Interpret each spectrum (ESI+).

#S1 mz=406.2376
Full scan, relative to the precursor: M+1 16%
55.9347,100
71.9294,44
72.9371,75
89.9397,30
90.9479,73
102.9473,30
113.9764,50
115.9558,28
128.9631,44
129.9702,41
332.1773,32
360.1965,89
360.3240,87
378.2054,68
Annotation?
Reads as iron adduct ion (FeC18H39N4ONa+). Observed at 16.5 min. CE 32.

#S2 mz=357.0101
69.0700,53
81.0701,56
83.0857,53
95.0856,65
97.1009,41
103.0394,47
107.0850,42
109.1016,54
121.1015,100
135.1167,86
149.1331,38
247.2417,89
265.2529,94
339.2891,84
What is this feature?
Likely inorganic or metal-containing ion. This scan alone may not settle the call. The spectrum may be mixed. Observed at 16.4 min. CE 32.

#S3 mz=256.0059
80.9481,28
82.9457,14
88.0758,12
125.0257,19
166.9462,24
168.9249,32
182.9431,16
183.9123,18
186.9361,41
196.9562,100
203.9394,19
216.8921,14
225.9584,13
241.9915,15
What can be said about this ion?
Likely inorganic or metal-containing ion. Observed at 16.4 min. CE 32.

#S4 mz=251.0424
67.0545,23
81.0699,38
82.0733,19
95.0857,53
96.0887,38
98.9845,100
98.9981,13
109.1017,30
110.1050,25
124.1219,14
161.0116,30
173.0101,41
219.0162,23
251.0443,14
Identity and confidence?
Fragments with one fitting formula: 67.0545 C5H7+. No formula scored well. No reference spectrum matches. The spectrum may be mixed. Observed at 16.6 min. CE 32.

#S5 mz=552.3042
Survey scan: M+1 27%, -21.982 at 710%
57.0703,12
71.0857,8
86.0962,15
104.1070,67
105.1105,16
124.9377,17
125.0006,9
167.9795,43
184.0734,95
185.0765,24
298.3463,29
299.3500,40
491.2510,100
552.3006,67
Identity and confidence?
Fragments with one fitting formula: 104.1070 C5H14NO+, 86.0962 C5H12N+, 57.0703 C4H9+. Often a marker: 104.1070 (choline); isomers are possible. No formula scored well. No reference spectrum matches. Observed at 16.4 min. CE 32.

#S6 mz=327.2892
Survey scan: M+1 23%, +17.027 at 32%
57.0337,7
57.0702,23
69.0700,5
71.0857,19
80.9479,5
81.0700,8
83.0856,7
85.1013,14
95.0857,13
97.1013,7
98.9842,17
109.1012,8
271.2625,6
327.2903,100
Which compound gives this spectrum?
Tentatively the lipid MG 17:0 (C20H40O4, [M+H-H2O]+). Observed at 16.4 min. CE 32.

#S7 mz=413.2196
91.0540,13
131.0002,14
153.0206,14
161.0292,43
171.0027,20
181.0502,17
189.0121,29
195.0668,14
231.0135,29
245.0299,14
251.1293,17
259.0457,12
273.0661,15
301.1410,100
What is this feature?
Fragments with one fitting formula: 91.0540 C7H7+. No formula scored well. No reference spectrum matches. The spectrum may be mixed. Observed at 16.4 min. CE 32.

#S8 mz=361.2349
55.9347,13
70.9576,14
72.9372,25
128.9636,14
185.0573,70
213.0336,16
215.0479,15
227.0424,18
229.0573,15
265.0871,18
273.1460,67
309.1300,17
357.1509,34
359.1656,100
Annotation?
Tentative composition C20H34NaO4+. This scan alone may not settle the call. The spectrum may be mixed. Observed at 16.5 min. CE 32.

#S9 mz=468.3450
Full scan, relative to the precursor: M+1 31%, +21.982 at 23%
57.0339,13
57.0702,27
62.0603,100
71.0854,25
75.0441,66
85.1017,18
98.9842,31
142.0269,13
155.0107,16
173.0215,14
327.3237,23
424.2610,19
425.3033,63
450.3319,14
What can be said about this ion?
Tentatively the lipid LPE O-18:0 (C23H50NO6P, [M+H]+). Observed at 16.6 min. CE 32.

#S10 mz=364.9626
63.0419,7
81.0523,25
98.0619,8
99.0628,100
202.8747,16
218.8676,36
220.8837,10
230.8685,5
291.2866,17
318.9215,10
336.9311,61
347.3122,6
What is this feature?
Likely inorganic or metal-containing ion. This scan alone may not settle the call. The spectrum may be mixed. Observed at 16.6 min. CE 32.

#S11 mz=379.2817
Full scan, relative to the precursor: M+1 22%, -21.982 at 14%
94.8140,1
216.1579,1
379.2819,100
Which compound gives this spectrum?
Composition C21H40NaO4+; not identified further. Another ion of the same compound would help confirm this. Observed at 16.5 min. CE 32.

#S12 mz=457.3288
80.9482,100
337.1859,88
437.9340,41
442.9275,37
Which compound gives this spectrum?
Composition C27H46NaO4+; not identified further. Another ion of the same compound would help confirm this. The spectrum may be mixed. Observed at 16.4 min. CE 32.

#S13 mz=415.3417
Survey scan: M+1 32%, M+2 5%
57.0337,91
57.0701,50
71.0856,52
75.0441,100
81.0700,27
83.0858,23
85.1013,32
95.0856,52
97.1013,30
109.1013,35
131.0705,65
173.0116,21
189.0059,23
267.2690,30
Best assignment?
Tentative composition C24H47O5+. Observed at 16.6 min. CE 32.

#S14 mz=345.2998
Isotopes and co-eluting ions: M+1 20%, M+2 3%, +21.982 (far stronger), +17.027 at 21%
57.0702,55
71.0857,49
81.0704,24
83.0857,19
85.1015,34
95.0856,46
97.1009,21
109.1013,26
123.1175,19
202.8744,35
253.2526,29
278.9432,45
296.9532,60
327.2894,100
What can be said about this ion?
Losses from the precursor: H2O to 327.2894. Likely the lipid MG 17:0 (C20H40O4, [M+H]+). Observed at 16.5 min. CE 32.

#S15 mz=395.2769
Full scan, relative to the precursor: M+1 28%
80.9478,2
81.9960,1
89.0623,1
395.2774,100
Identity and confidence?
Tentative composition C21H40NaO5+. Another ion of the same compound would help confirm this. Observed at 16.5 min. CE 32.

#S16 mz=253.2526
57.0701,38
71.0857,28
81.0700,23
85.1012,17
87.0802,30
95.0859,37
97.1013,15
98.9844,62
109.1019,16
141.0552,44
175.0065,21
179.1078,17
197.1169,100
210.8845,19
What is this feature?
Composition C17H33O+; not identified further. This scan alone may not settle the call. The spectrum may be mixed. Observed at 16.5 min. CE 32.

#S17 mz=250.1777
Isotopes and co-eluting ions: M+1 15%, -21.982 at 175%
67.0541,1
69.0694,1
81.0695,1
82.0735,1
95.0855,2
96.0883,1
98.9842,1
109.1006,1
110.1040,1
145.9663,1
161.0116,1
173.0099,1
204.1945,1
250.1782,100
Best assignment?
Composition C13H25NNaO2+; not identified further. Another ion of the same compound would help confirm this. Observed at 16.6 min. CE 32.

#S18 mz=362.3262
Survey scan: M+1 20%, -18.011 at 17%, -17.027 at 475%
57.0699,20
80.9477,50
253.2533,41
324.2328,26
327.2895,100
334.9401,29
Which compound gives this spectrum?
Losses from the precursor: H2O + NH3 to 327.2895. Tentatively the lipid MG 17:0 (C20H40O4, [M+NH4]+). Observed at 16.5 min. CE 32.

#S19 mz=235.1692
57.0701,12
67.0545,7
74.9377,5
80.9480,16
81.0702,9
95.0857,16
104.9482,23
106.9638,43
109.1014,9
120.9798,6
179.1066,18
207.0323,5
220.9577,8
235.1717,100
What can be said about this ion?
Losses from the precursor: C4H8 to 179.1066. Fragments with one fitting formula: 95.0857 C7H11+, 81.0702 C6H9+, 57.0701 C4H9+. No formula scored well. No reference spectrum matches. The spectrum may be mixed. Observed at 16.4 min. CE 32.

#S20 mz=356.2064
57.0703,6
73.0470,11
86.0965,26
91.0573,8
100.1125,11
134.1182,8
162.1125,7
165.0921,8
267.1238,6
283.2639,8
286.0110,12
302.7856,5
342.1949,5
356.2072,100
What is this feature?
Tentative composition C18H30NO6+. This spectrum alone may not be enough to confirm it. Observed at 16.4 min. CE 32.

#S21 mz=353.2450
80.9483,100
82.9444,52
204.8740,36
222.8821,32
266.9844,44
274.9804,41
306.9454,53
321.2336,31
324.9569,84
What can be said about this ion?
Composition C22H34NaO2+; not identified further. Another ion of the same compound would help confirm this. The spectrum may be mixed. Observed at 16.5 min. CE 32.

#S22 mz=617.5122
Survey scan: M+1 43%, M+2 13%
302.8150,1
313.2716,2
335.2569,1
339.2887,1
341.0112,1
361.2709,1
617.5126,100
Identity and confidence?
Tentative composition C37H70NaO5+. This scan alone may not settle the call. Observed at 16.6 min. CE 32.

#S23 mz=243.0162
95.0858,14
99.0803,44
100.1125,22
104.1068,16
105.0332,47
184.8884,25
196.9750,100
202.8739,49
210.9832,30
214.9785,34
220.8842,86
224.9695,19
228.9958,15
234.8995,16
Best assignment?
Likely inorganic or metal-containing ion. The spectrum may be mixed. Observed at 16.5 min. CE 32.

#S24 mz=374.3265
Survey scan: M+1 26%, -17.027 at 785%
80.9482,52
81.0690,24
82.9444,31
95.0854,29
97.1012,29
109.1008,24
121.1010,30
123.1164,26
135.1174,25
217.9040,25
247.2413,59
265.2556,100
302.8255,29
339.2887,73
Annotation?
Losses from the precursor: H2O + NH3 to 339.2887. Composition C21H44NO4+; not identified further. Class: Glycerolipids. Observed at 16.4 min. CE 32.

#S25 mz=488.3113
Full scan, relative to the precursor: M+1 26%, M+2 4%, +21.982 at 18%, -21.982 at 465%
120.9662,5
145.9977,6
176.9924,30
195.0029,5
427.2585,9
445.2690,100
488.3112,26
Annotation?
Likely the lipid LPE O-18:1 (C23H48NO6P, [M+Na]+). Observed at 16.5 min. CE 32.

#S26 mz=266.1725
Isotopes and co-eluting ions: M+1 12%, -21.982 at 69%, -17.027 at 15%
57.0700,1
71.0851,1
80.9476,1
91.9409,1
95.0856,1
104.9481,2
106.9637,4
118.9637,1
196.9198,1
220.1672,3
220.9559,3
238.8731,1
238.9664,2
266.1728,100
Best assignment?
Losses from the precursor: CH2O2 to 220.1672. Composition C13H25NNaO3+; not identified further. Another ion of the same compound would help confirm this. Observed at 16.6 min. CE 32.

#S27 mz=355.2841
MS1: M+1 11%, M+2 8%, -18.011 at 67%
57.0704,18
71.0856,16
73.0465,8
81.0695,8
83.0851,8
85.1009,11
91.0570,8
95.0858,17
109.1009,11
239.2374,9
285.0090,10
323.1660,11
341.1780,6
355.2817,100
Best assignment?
Fragments with one fitting formula: 95.0858 C7H11+, 71.0856 C5H11+, 57.0704 C4H9+. No formula scored well. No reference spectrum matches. Observed at 16.5 min. CE 32.

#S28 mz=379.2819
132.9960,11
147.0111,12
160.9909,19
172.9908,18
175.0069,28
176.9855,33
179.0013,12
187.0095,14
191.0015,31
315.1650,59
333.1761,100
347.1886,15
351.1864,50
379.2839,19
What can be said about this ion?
Composition C21H40NaO4+; not identified further. Another ion of the same compound would help confirm this. Much of the strong signal is not assigned to this ion. The spectrum may be mixed. Observed at 16.5 min. CE 32.

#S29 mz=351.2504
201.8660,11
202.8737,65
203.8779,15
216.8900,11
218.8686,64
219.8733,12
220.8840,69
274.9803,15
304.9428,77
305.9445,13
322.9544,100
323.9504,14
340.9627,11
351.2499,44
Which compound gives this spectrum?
Tentative composition C19H36NaO4+. Another ion of the same compound would help confirm this. Much of the strong signal is not assigned to this ion. The spectrum may be mixed. Observed at 16.5 min. CE 32.

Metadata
Sample origin: Homo sapiens
Acquired on: Thermo Q Exactive HF-X Orbitrap
Preparation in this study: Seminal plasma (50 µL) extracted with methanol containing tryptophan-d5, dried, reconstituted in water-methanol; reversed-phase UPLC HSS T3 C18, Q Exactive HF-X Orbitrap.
Run details: clinical group: normal semen quality; birth outcome: Live birth; material: seminal plasma; seminal quality: NSQ; chromatography: Reversed phase; Acquity UPLC HSS T3 C18 (100 x 2.1mm, 1.8um)
Title: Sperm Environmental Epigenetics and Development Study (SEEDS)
